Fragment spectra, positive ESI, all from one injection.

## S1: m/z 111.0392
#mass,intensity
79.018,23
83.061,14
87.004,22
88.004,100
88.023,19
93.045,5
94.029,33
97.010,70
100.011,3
Formula: undetermined. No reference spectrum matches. RT 235 s.

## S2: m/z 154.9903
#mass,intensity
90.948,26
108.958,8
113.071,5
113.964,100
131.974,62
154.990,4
Reads as inorganic or metal-containing ion. RT 237 s.

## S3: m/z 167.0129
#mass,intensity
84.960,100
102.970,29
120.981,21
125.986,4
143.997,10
Reads as inorganic or metal-containing ion. RT 239 s.

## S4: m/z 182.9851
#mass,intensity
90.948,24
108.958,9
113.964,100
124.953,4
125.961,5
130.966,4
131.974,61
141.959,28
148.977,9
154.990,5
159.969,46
Probably not a sample metabolite as such: iron adduct ion, FeC5H7N2O2+. RT 241 s.

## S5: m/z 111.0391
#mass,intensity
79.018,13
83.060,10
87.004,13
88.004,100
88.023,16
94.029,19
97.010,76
Formula: undetermined. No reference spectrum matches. RT 242 s.

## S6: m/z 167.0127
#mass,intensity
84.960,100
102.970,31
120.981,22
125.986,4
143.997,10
Reads as inorganic or metal-containing ion. RT 245 s.

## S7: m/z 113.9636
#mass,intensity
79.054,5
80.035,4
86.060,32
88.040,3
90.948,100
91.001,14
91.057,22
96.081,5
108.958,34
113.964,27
Formula: undetermined. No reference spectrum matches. RT 245 s.

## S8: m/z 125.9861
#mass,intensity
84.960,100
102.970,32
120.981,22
Probably not a sample metabolite as such: calcium adduct ion, CaC3H4NO2+. RT 246 s.

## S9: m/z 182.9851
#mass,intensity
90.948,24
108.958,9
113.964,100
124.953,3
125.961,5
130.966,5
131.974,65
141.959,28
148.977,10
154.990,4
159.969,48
Probably not a sample metabolite as such: iron adduct ion, FeC5H7N2O2+. RT 247 s.

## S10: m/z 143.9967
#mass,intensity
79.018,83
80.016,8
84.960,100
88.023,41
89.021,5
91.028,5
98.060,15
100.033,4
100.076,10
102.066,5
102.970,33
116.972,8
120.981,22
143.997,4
Probably not a sample metabolite as such: calcium adduct ion, CaC3H6NO3+. RT 248 s.

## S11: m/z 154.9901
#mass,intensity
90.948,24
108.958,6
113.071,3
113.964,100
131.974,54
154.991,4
Reads as inorganic or metal-containing ion. RT 248 s.

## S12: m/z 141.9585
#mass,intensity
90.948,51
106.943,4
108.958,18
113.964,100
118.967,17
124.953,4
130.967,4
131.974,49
Reads as inorganic or metal-containing ion. RT 250 s.

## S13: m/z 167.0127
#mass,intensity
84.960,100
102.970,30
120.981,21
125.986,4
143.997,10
Reads as inorganic or metal-containing ion. RT 251 s.

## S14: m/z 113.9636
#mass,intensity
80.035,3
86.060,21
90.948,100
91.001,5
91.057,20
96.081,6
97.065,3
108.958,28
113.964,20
Formula: undetermined. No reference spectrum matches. RT 251 s.

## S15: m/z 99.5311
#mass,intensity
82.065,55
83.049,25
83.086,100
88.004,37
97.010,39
Formula: undetermined. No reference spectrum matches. RT 251 s.

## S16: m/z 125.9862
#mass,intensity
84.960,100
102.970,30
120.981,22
Probably not a sample metabolite as such: calcium adduct ion, CaC3H4NO2+. RT 252 s.

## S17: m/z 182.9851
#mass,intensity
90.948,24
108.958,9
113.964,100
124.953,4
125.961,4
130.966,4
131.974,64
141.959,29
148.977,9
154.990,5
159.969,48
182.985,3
Probably not a sample metabolite as such: iron adduct ion, FeC5H7N2O2+. RT 253 s.

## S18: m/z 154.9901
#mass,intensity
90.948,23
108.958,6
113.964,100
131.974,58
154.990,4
Reads as inorganic or metal-containing ion. RT 254 s.

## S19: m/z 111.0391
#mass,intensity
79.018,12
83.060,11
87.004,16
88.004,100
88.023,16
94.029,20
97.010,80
Formula: undetermined. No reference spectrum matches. RT 256 s.

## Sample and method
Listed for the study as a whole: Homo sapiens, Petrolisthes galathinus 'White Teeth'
Acquired on: Q Exactive
Run details: extract: methanol-water (1:1); method: C18 reverse phase, ESI positive, Q Exactive
Title: phase2 1000 teeth
Keywords: Teeth, Stains
MassIVE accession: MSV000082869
